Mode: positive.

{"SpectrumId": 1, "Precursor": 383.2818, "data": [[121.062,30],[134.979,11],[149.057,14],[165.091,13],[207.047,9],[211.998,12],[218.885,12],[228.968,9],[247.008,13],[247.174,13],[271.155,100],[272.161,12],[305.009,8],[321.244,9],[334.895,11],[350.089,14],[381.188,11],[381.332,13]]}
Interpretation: Best ion formula, uncertain: C22H39O5+. A better scan would help confirm this. Much of the strong signal is not assigned to this ion. Retention 8.5 min.

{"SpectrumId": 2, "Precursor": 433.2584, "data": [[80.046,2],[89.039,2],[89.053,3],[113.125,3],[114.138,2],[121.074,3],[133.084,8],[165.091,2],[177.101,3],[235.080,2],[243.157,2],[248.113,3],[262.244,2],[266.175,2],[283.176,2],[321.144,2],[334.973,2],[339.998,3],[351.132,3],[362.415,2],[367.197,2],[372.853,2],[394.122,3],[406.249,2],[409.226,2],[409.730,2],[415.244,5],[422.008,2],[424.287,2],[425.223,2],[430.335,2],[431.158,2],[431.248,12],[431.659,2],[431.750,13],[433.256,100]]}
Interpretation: Best ion formula, uncertain: C23H38NaO6+. Another ion of the same compound would help confirm this. Retention 8.5 min.

{"SpectrumId": 3, "Precursor": 620.4379, "data": [[89.056,5],[121.062,3],[133.083,8],[147.078,2],[177.112,3],[209.114,1,"C12H17O3+"],[221.140,2],[233.189,9],[235.135,1],[253.143,1,"C14H21O4+"],[277.217,5,"C18H29O2+"],[278.222,2],[321.243,1,"C20H33O3+"],[491.289,3],[603.413,31,"C32H59O10+ loss of NH3"],[604.413,8],[605.417,2],[620.439,100]]}
Interpretation: [M+NH4]+ of C32H58O10; best candidate, uncertain: Igepal CA, CC(C)(C)CC(C)(C)c1ccc(OCCOCCOCCOCCOCCOCCOCCOCCOCCO)cc1. Likely class: Benzene and substituted derivatives. Retention 8.6 min.
Chance of each structure for C32H58O10 [M+NH4]+: Igepal CA, CC(C)(C)CC(C)(C)c1ccc(OCCOCCOCCOCCOCCOCCOCCOCCOCCO)cc1: 0.58; CCCCCCCCc1ccc(OCCOCCOCCOCCOCCOCCOCCOCCOCCO)cc1: 0.13; not listed: 0.29

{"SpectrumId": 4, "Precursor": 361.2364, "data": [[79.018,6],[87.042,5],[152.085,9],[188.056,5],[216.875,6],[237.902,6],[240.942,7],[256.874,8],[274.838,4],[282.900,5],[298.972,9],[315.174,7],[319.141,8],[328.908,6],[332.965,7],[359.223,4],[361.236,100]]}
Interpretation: Best ion formula, uncertain: C20H34NaO4+. A better scan would help confirm this. Retention 8.6 min.

{"SpectrumId": 5, "Precursor": 664.4635, "data": [[87.039,1],[89.054,3],[121.063,1],[131.066,2],[133.083,7],[147.079,1,"C10H11O+"],[149.093,2],[165.089,2,"C10H13O2+"],[175.095,1,"C8H15O4+"],[177.122,2],[183.103,1],[191.104,1],[221.107,1],[221.136,1,"C10H21O5+"],[233.189,8],[234.189,2],[253.141,1,"C14H21O4+"],[255.168,1],[276.243,1],[277.218,7],[278.223,1],[321.244,1],[322.265,1],[365.279,1],[535.314,2,"C26H47O11+ loss of C8H19N"],[557.296,1],[559.388,1],[641.525,1],[646.437,1],[647.440,17,"C34H63O11+ loss of NH3"],[648.443,9],[649.451,2],[664.463,100,"C34H66NO11+ (precursor)"]]}
Interpretation: [M+NH4]+ of C34H62O11; best candidate, uncertain: Oxtoxynol-10, CC(C)(C)CC(C)(C)c1ccc(OCCOCCOCCOCCOCCOCCOCCOCCOCCOCCO)cc1. Likely class: Benzene and substituted derivatives. Retention 8.6 min.
Chance of each structure for C34H62O11 [M+NH4]+: Oxtoxynol-10, CC(C)(C)CC(C)(C)c1ccc(OCCOCCOCCOCCOCCOCCOCCOCCOCCOCCO)cc1: 0.58; CCCCCCCCc1ccc(OCCOCCOCCOCCOCCOCCOCCOCCOCCOCCO)cc1: 0.10; CCCCCC(C)(C)c1ccc(OCCOCCOCCOCCOCCOCCOCCOCCOCCOCCO)cc1: 0.04; not listed: 0.28

{"SpectrumId": 6, "Precursor": 576.4119, "data": [[87.042,2],[89.057,7],[121.063,5],[133.084,8],[147.077,3],[149.096,2,"C10H13O+"],[165.090,3,"C10H13O2+"],[177.113,5],[178.120,2,"C11H16NO+"],[191.103,2],[221.133,2,"C17H17+"],[233.187,5],[234.193,3],[265.169,2],[277.218,14,"C18H29O2+"],[278.218,3],[321.244,4],[403.228,2,"C20H35O8+ loss of C10H23NO"],[447.261,5,"C22H39O9+ loss of C8H19N"],[448.264,3],[559.386,36,"C30H55O9+ loss of NH3"],[560.389,18],[561.393,3],[576.413,100,"C30H58NO9+ (precursor)"]]}
Interpretation: Likely Anapoe-X-114, CC(C)(C)CC(C)(C)c1ccc(OCCOCCOCCOCCOCCOCCOCCOCCO)cc1 (C30H54O9, [M+NH4]+). Likely class: Benzene and substituted derivatives. Retention 8.7 min.
Chance of each structure for C30H54O9 [M+NH4]+: Anapoe-X-114, CC(C)(C)CC(C)(C)c1ccc(OCCOCCOCCOCCOCCOCCOCCOCCO)cc1: 0.74; CCCCCCCCc1ccc(OCCOCCOCCOCCOCCOCCOCCOCCO)cc1: 0.04; not listed: 0.22

{"SpectrumId": 7, "Precursor": 532.3854, "data": [[89.054,5],[121.062,5],[133.082,10],[177.113,5],[209.118,3,"C12H17O3+"],[233.190,15],[277.220,9],[278.219,3],[403.232,19,"C20H35O8+ loss of C8H19N"],[404.241,2],[515.358,61,"C28H51O8+ loss of NH3"],[516.363,20],[517.367,4],[532.386,100,"C28H54NO8+ (precursor)"]]}
Interpretation: Likely CC(C)(C)CC(C)(C)c1ccc(OCCOCCOCCOCCOCCOCCOCCO)cc1 (C28H50O8, [M+NH4]+). Likely class: Benzene and substituted derivatives. Retention 8.7 min.
Chance of each structure for C28H50O8 [M+NH4]+: CC(C)(C)CC(C)(C)c1ccc(OCCOCCOCCOCCOCCOCCOCCO)cc1: 0.74; CCCCCC(C)(C)c1ccc(OCCOCCOCCOCCOCCOCCOCCO)cc1: 0.04; not listed: 0.22

{"SpectrumId": 8, "Precursor": 488.3585, "data": [[89.055,23],[119.082,5],[121.063,12],[133.083,14],[147.080,7,"C10H11O+"],[165.091,15,"C10H13O2+"],[177.113,16],[209.122,9],[233.187,25],[277.212,18],[348.731,7],[359.202,31,"C18H31O7+ loss of C8H19N"],[360.206,15],[453.771,4],[471.332,100,"C26H47O7+ loss of NH3"],[472.334,26],[473.338,9],[488.359,83,"C26H50NO7+ (precursor)"]]}
Interpretation: Likely CC(C)(C)CC(C)(C)c1ccc(OCCOCCOCCOCCOCCOCCO)cc1 (C26H46O7, [M+NH4]+). Likely class: Benzene and substituted derivatives. A better scan would help confirm this. Retention 8.7 min.
Chance of each structure for C26H46O7 [M+NH4]+: CC(C)(C)CC(C)(C)c1ccc(OCCOCCOCCOCCOCCOCCO)cc1: 0.73; not listed: 0.27

{"SpectrumId": 9, "Precursor": 752.5156, "data": [[87.039,4],[89.054,12],[101.072,2],[103.048,2],[113.127,3],[121.061,4],[122.072,2],[131.033,2,"C5H7O4+"],[133.081,12],[145.060,2],[147.118,2],[167.022,2],[177.105,3],[233.189,13],[240.935,3],[255.159,2,"C14H23O4+"],[259.207,4,"C18H27O+"],[271.153,3,"C14H23O5+"],[276.783,2],[277.214,10,"C18H29O2+"],[278.222,3],[283.188,2,"C16H27O4+"],[303.231,5,"C20H31O2+"],[315.188,2],[321.243,3,"C20H33O3+"],[371.228,2,"C16H35O9+"],[415.262,2],[441.195,2,"C18H33O12+"],[479.251,3,"C22H39O11+"],[541.383,2],[685.374,2],[732.446,2],[735.496,10],[736.477,7,"C37H70NO13+ loss of CH4"],[737.494,4],[752.514,100,"C38H74NO13+ (precursor)"]]}
Interpretation: Best ion formula, uncertain: C38H74NO13+. A better scan would help confirm this. Retention 8.8 min.

{"SpectrumId": 10, "Precursor": 559.3853, "data": [[89.055,74],[121.059,21],[130.025,12],[131.067,19],[133.084,55],[135.079,28,"C9H11O+"],[147.078,20],[150.064,11],[165.086,29],[175.118,11],[177.110,50],[191.110,11],[205.023,19],[217.170,13],[218.171,12],[221.138,23,"C10H21O5+"],[233.188,50],[277.215,58,"C18H29O2+"],[278.223,25],[288.926,11],[315.191,12],[321.247,12],[322.251,18],[324.225,17],[339.200,15,"C15H31O8+"],[348.031,12],[356.013,17],[392.198,11],[447.259,39,"C22H39O9+ loss of C8H16"],[448.262,20],[471.228,11],[493.331,14,"C25H49O9+ loss of C5H6"],[512.199,11],[528.802,13],[557.836,13],[559.382,100,"C30H55O9+ (precursor)"]]}
Interpretation: Ion formula C30H55O9+; adduct and structure open. Another ion of the same compound would help confirm this. Retention 8.8 min.

{"SpectrumId": 11, "Precursor": 796.5413, "data": [[89.056,5],[91.069,3],[117.079,2],[133.079,7],[149.058,2,"C9H9O2+"],[163.106,4],[165.091,5,"C10H13O2+"],[215.072,3],[215.090,2,"C10H15O5+"],[226.906,2],[233.188,17],[235.193,3],[239.808,2],[240.932,2],[247.209,3],[277.214,6,"C18H29O2+"],[278.835,2],[290.130,2],[303.166,2],[309.197,2],[321.244,3],[323.182,4,"C18H27O5+"],[332.775,2],[354.942,3],[364.881,2],[415.253,2,"C18H39O10+"],[450.191,2],[505.450,4],[509.216,3],[625.876,2],[729.410,3],[779.348,2],[779.507,16,"C40H75O14+ loss of NH3"],[779.605,2],[781.529,3],[796.544,100,"C40H78NO14+ (precursor)"]]}
Interpretation: Best ion formula, uncertain: C40H78NO14+. A better scan would help confirm this. Retention 8.8 min.
Chance of each structure for C40H74O14 [M+NH4]+: CCCCCCCCc1ccc(OCCOCCOCCOCCOCCOCCOCCOCCOCCOCCOCCOCCOCCO)cc1: 0.10; Triton X-100.13, CC(C)(C)CC(C)(C)c1ccc(OCCOCCOCCOCCOCCOCCOCCOCCOCCOCCOCCOCCOCCO)cc1: 0.09; not listed: 0.81

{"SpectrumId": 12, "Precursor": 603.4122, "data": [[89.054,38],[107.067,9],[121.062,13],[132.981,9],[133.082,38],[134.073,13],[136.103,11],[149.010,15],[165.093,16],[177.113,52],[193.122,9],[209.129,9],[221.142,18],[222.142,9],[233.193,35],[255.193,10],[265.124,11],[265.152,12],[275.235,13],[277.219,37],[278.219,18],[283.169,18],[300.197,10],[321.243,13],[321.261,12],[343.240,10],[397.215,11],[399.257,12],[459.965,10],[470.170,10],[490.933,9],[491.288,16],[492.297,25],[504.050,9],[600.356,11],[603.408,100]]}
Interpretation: Best ion formula, uncertain: C32H59O10+. A better scan would help confirm this. Retention 8.8 min.

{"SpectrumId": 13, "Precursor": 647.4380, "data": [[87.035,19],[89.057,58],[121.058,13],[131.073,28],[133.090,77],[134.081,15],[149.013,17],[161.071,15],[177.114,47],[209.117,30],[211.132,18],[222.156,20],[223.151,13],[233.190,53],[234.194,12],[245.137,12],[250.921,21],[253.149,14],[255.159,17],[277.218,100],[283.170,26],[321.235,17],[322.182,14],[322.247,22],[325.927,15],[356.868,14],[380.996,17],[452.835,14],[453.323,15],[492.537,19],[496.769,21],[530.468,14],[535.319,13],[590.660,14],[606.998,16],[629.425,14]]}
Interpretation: Best ion formula, uncertain: C34H63O11+. A better scan would help confirm this. Much of the strong signal is not assigned to this ion. Retention 8.8 min.

{"SpectrumId": 14, "Precursor": 444.3330, "data": [[87.039,5],[89.055,14],[121.065,12],[133.082,19],[147.078,5],[165.089,9,"C10H13O2+"],[177.114,11],[233.190,6],[277.215,8],[315.181,49,"C16H27O6+ loss of C8H19N"],[316.182,9],[427.305,100,"C24H43O6+ loss of NH3"],[428.307,15],[429.316,8],[444.332,34,"C24H46NO6+ (precursor)"]]}
Interpretation: Likely CC(C)(C)CC(C)(C)c1ccc(OCCOCCOCCOCCOCCO)cc1 (C24H42O6, [M+NH4]+). Likely class: Benzene and substituted derivatives. A better scan would help confirm this. Retention 8.8 min.
Chance of each structure for C24H42O6 [M+NH4]+: CC(C)(C)CC(C)(C)c1ccc(OCCOCCOCCOCCOCCO)cc1: 0.72; not listed: 0.28

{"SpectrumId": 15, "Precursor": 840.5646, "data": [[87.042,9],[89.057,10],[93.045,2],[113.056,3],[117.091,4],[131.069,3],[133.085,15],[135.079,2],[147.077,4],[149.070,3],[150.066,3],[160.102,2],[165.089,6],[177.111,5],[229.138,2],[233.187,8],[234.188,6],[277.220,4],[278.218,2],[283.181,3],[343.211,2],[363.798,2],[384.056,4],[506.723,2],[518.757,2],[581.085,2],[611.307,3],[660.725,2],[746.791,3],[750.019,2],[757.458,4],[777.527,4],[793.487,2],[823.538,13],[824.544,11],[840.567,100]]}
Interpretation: Neutral losses: NH3 to 823.538. Small ions: 87.042 C4H7O2+. Retention 8.9 min.

{"SpectrumId": 16, "Precursor": 400.3058, "data": [[84.078,10],[89.053,7],[120.936,10],[121.064,39],[131.068,11],[133.089,16],[149.095,7,"C10H13O+"],[165.075,12,"C6H13O5+"],[165.104,9],[166.089,11],[177.123,9],[183.102,5,"C10H15O3+"],[185.029,8],[209.089,5],[234.195,7],[257.115,9],[266.896,15],[271.085,8],[271.153,100,"C14H23O5+ loss of C8H19N"],[271.192,7],[272.157,36],[274.141,7],[290.954,6],[302.936,8],[312.879,9],[338.804,4],[341.170,5],[341.851,7],[346.935,5],[361.929,8],[378.943,7],[383.239,7],[383.277,65,"C22H39O5+ loss of NH3"],[384.292,27],[398.333,11],[400.304,20,"C22H42NO5+ (precursor)"]]}
Interpretation: Ion formula C22H42NO5+; adduct and structure open. A better scan would help confirm this. Retention 9.0 min.

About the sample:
Organism: Citrus sinensis
Instrument: maXis 4G
Extract: ethanol (100%)
Material: leaf
Title: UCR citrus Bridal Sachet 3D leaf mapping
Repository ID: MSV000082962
